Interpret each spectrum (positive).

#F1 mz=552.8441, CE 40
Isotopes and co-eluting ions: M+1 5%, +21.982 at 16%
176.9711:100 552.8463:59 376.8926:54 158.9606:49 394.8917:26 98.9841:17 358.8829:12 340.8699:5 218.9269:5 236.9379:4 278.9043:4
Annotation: Reads as inorganic or metal-containing ion. (p = 0.80). Observed at 939 s.

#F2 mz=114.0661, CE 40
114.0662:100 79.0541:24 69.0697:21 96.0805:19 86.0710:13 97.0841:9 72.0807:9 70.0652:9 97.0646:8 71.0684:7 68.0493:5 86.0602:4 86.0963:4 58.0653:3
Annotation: Losses from the precursor: CO to 86.0710. Composition C4H8N3O+; not identified further. A better scan would help confirm this. The spectrum may be mixed. Observed at 938 s.

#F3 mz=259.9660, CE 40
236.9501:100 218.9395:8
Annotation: Reads as inorganic or metal-containing ion. (p = 0.65). Observed at 938 s.

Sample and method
Instrument: Thermo Q Exactive HF-X Orbitrap
Method: data-dependent MS/MS, positive mode
Run type: pooled QC
Sample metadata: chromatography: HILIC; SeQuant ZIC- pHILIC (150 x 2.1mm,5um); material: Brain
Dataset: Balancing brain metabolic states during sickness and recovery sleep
